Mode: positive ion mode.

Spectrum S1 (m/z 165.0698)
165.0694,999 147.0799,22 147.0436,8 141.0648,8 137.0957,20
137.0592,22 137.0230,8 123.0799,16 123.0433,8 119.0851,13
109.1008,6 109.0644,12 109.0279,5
Unknown. RT = 915 s

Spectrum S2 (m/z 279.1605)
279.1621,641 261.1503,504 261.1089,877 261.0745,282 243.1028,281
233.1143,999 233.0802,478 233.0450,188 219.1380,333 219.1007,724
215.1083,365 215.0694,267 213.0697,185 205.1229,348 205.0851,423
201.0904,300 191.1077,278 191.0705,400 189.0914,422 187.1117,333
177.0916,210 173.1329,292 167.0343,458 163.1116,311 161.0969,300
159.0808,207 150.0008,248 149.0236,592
Reads as calcium adduct ion (CaC13H28O2Na+). RT = 944 s

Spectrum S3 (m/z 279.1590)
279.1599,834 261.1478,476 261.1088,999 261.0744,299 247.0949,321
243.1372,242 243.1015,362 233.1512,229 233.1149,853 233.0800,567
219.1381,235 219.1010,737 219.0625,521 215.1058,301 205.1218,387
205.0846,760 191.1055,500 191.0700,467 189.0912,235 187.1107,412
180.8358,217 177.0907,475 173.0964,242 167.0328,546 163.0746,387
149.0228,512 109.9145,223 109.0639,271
C16H23O4+; most likely C16H22O4 as [M+H]+. No structure assigned. RT = 955 s.
Chance of each structure for C16H22O4 [M+H]+: Dibutyl phthalate, CCCCOC(=O)c1ccccc1C(=O)OCCCC, p=0.16; Pestaloficiol H, CC(C)=CC=C1C2=C(CC(O)C1O)C(=O)CC(C)(C)O2, p=0.03; not listed, p=0.81
Annotated peaks: m/z 109.0639 C7H9O+; m/z 149.0228 C8H5O3+; m/z 163.0746 C10H11O2+; m/z 167.0328 C8H7O4+; m/z 177.0907 C11H13O2+; m/z 187.1107 C13H15O+ loss of C3H8O3; m/z 189.0912 C12H13O2+ loss of C4H10O2; m/z 191.0700 C11H11O3+ loss of C5H12O; m/z 191.1055 C12H15O2+ loss of C4H8O2; m/z 205.0846 C12H13O3+ loss of C4H10O; m/z 205.1218 C13H17O2+ loss of C3H6O2; m/z 215.1058 C14H15O2+ loss of C2H8O2; m/z 219.1010 C13H15O3+ loss of C3H8O; m/z 243.1372 C16H19O2+ loss of 2 H2O; m/z 261.1478 C16H21O3+ loss of H2O; m/z 279.1599 C16H23O4+ precursor

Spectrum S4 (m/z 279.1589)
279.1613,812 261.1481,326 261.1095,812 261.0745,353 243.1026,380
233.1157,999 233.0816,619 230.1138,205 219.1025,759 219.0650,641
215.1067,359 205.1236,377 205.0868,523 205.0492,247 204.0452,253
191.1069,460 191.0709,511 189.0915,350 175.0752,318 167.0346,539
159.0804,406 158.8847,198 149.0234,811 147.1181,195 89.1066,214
C16H23O4+; most likely C16H22O4 as [M+H]+. No structure assigned. RT = 957 s

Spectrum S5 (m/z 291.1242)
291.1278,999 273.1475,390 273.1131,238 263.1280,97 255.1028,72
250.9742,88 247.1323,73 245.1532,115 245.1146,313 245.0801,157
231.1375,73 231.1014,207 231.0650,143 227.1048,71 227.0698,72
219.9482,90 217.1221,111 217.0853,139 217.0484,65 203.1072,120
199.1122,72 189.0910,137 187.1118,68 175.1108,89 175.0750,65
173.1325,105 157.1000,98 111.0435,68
Neutral losses: H2O to 273.1131, CO to 263.1280, C2H4O2 to 231.1014, C2H2O3 to 217.1221. Low-mass fragments fit 157.1000 C12H13+, 111.0435 C6H7O2+. RT = 928 s

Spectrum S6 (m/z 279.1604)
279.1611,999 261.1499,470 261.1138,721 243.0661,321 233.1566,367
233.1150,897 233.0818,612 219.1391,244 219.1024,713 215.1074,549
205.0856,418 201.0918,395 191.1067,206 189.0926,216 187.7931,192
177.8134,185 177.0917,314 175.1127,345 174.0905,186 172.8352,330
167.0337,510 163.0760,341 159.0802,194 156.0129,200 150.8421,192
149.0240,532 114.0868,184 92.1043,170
Neutral losses: H2O to 261.1499, C2H4O2 to 219.1391. RT = 918 s

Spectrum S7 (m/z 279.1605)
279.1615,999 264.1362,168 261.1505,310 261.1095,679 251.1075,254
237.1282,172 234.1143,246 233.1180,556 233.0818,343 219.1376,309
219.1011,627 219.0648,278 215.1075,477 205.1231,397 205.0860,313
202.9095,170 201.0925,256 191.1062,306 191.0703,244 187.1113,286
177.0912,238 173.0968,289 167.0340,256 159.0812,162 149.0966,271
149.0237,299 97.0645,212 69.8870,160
Neutral losses: C2H6O to 233.1180, C2H4O2 to 219.1376. Low-mass fragments fit 97.0645 C6H9O+. RT = 916 s

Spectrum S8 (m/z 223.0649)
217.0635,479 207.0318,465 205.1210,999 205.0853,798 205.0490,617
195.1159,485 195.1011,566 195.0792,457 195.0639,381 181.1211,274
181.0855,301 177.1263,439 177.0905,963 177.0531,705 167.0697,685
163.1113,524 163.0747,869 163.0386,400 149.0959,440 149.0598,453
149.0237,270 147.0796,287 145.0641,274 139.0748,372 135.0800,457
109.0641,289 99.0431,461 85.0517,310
Reads as calcium adduct ion (CaC10H15O3+). RT = 947 s

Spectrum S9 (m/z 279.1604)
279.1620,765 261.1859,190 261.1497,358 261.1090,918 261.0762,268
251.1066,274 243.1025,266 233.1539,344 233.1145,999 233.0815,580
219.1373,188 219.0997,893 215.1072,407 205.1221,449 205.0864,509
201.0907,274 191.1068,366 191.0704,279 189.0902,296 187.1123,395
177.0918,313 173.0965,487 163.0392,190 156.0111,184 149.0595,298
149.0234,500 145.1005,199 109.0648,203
Neutral losses: H2O to 261.1497, CH2O2 to 233.1539. Low-mass fragments fit 145.1005 C11H13+. RT = 929 s

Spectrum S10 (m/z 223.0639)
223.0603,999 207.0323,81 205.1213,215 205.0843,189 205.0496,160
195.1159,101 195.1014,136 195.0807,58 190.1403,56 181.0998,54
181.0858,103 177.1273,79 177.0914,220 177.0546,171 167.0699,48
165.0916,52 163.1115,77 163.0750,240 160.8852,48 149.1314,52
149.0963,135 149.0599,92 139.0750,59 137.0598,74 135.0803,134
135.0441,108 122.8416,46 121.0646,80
Reads as calcium adduct ion (CaC10H15O3+). RT = 956 s

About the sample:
Source given for the study: environmental samples
Instrument: LTQ Orbitrap Elite
Preparation in this study: Seawater dissolved organic matter extracted by PPL solid-phase extraction; DDA LC-MS/MS in positive mode on an LTQ Orbitrap Elite.
Sample: material: seawater dissolved organic matter; setting: coastal pier, diel sampling; extract: PPL solid-phase extraction; method: positive mode DDA LC-MS/MS, LTQ Orbitrap Elite
Project: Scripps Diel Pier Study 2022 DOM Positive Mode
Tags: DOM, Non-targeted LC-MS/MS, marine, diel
